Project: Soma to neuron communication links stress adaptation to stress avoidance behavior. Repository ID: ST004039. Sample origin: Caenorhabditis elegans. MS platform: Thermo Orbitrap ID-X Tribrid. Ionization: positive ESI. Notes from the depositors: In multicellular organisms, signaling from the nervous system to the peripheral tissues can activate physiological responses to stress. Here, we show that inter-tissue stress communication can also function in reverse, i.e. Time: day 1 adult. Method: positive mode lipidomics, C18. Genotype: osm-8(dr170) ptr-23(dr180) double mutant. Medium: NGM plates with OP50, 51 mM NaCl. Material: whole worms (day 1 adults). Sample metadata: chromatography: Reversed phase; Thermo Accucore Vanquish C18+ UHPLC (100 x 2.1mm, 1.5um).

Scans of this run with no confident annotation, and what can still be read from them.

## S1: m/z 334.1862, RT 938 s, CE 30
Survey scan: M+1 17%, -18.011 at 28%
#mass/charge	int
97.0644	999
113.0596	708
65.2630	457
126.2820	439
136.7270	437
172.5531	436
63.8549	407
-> The ion is C15H28NO7+. A better scan would help confirm this. Some main peaks are unassigned, so the spectrum may be mixed.

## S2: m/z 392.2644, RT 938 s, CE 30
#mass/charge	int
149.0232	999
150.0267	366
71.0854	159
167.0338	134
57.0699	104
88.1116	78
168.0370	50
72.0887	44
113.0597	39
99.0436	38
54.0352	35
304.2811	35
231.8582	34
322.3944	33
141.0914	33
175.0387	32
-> Tentative composition C19H38NO7+. Another ion of the same compound would help confirm this. Confidence 0.75. The spectrum may be mixed.
Annotated peaks: 167.0338 = C8H7O4+; 149.0232 = C8H5O3+; 88.1116 = C5H14N+; 71.0854 = C5H11+; 57.0699 = C4H9+

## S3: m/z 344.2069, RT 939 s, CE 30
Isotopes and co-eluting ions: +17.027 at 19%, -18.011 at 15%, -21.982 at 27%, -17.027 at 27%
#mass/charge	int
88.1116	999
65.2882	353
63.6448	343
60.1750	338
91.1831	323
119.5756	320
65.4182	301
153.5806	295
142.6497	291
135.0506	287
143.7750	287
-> Tentative composition C17H30NO6+. Another ion of the same compound would help confirm this. Some main peaks are unassigned, so the spectrum may be mixed.

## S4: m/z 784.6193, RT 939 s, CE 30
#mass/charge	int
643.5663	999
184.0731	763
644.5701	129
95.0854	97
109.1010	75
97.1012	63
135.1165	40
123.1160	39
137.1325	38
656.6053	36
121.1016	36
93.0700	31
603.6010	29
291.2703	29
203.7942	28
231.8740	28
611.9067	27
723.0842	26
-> By mass alone: 109.1010 C8H13+, 97.1012 C7H13+, 95.0854 C7H11+. No formula scored well. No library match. The spectrum may be mixed.

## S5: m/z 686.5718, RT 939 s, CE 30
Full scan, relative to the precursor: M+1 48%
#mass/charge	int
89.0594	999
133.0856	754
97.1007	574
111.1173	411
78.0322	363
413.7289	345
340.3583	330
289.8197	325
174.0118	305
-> Tentative composition C43H76NO5+. Confidence 0.52.
Annotated peaks: 111.1173 = C8H15+; 97.1007 = C7H13+

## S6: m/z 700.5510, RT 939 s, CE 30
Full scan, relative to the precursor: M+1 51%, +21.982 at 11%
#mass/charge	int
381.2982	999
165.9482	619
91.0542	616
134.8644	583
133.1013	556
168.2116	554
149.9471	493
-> Tentative composition C43H74NO6+. A better scan would help confirm this. Some main peaks are unassigned, so the spectrum may be mixed.

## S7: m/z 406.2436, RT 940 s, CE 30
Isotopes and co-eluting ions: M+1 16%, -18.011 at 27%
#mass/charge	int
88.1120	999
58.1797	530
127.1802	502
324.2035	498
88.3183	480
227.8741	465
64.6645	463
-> Tentative composition C19H36NO8+. A better scan would help confirm this. Some main peaks are unassigned, so the spectrum may be mixed.

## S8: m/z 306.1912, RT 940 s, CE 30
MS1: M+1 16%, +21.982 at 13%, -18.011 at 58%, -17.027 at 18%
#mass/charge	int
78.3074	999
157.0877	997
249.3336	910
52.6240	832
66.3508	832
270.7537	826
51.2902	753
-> Tentative composition C14H28NO6+. Another ion of the same compound would help confirm this. Some main peaks are unassigned, so the spectrum may be mixed.

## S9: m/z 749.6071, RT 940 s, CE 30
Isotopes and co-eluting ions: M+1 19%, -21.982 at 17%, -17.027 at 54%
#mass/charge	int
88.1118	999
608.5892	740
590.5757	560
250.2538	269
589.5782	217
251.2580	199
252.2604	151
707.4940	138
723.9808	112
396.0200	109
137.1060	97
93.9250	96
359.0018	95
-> Likely the lipid PE-Cer 39:1;O3 (C41H83N2O7P, [M+H]+). What was isolated is the M+2 isotope of that ion. Confidence 0.83.

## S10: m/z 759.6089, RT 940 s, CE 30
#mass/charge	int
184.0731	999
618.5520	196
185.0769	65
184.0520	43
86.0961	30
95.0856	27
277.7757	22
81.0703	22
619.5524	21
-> Tentative composition C43H85NO7P+. The spectrum may be mixed.

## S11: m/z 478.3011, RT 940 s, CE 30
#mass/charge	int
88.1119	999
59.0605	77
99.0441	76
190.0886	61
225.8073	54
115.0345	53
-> By mass alone: 99.0441 C5H7O2+, 88.1119 C5H14N+, 59.0605 C2H7N2+. No formula scored well. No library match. The spectrum may be mixed.

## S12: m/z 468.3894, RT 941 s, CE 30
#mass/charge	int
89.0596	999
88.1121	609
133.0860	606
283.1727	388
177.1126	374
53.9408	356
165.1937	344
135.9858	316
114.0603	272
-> Tentative composition C24H54NO7+. Confidence 0.63. The spectrum may be mixed.

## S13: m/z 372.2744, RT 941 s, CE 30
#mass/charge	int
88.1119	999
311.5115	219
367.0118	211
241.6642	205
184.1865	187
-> The ion is C20H38NO5+. Confidence 0.95. The spectrum may be mixed.
Annotated peaks: 88.1119 = C5H14N+
Chance of each structure for C20H34O5 [M+NH4]+: PGD1, CCCCCC(O)C=CC1C(=O)CC(O)C1CCCCCCC(=O)O, p=30%; something else, p=70%

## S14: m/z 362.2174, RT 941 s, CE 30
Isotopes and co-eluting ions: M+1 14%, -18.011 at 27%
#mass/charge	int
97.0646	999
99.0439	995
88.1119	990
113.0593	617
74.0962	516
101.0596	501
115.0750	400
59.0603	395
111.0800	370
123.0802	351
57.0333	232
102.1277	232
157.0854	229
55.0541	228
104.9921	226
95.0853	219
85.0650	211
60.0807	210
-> Tentative composition C17H32NO7+. Confidence 0.59.
Annotated peaks: 157.0854 = C8H13O3+; 123.0802 = C8H11O+; 115.0750 = C6H11O2+; 113.0593 = C6H9O2+; 111.0800 = C7H11O+; 101.0596 = C5H9O2+; 99.0439 = C5H7O2+; 97.0646 = C6H9O+; 95.0853 = C7H11+; 85.0650 = C5H9O+; 57.0333 = C3H5O+; 55.0541 = C4H7+

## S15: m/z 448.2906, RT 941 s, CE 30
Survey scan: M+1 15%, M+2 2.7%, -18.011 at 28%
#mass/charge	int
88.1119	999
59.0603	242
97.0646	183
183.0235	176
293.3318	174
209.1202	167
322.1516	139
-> By mass alone: 97.0646 C6H9O+, 88.1119 C5H14N+, 59.0603 C2H7N2+. No formula scored well. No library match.
